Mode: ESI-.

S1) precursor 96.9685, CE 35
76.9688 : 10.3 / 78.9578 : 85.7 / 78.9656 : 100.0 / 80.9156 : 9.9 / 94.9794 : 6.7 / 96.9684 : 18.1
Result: Reads as inorganic or metal-containing ion. Confidence 0.80. RT 750 s.

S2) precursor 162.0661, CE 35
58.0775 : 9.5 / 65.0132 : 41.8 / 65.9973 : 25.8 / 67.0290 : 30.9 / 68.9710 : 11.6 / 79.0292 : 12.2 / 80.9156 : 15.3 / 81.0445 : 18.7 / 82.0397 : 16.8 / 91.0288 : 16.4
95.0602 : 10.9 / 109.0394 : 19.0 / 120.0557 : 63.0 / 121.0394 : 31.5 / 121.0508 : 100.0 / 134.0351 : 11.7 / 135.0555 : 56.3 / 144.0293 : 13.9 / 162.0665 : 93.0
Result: Precursor loses HCN to 135.0555, C2H4 to 134.0351, C2H2O to 120.0557. RT 753 s.

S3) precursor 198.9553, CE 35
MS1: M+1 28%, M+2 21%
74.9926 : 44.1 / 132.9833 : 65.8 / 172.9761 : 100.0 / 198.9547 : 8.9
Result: Reads as inorganic or metal-containing ion. Confidence 0.80. RT 755 s.

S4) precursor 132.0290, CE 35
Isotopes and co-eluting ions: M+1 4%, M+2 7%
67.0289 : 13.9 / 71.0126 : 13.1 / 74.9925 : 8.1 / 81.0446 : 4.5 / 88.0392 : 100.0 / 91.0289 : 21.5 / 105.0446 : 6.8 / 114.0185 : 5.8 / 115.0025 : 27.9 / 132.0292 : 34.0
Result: Precursor loses NH3 to 115.0025, CO2 to 88.0392. RT 770 s.

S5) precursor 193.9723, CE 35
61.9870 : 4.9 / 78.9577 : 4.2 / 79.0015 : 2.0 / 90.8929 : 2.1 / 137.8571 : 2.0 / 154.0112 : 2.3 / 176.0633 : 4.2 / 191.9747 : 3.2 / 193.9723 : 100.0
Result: Reads as inorganic or metal-containing ion. Confidence 0.80. RT 765 s.

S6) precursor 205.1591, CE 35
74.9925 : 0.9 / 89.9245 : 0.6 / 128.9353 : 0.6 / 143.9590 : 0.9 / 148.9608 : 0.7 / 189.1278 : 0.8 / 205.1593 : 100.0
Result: Best ion formula, uncertain: C14H21O-. A better scan would help confirm this. RT 765 s.

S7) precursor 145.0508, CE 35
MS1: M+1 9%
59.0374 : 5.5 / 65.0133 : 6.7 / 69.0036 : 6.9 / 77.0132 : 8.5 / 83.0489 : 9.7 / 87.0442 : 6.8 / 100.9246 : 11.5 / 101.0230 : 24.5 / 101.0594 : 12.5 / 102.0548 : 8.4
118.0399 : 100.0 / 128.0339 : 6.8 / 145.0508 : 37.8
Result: Best ion formula, uncertain: C6H9O4-. This spectrum alone may not be enough to confirm it. Much of the strong signal is not assigned to this ion. RT 767 s.

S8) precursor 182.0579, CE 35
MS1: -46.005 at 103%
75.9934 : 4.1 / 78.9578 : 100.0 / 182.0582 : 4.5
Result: Reads as inorganic or metal-containing ion. Confidence 0.80. RT 759 s.

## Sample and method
Acquired on: Q Exactive
Study design: Stable-isotope probing of natural marine microbial communities from Puget Sound seawater spiked with 13C7,15N-labelled homarine. Particulate samples were collected over a time course (0 to 96 hours) to track homarine degradation products, with unamended seawater as control.
This injection: run type: pooled QC; method: HILIC negative mode DDA; material: Marine particulate matter; chromatography: HILIC; SeQuant ZIC- pHILIC (150 x 2.1mm,5um)
Data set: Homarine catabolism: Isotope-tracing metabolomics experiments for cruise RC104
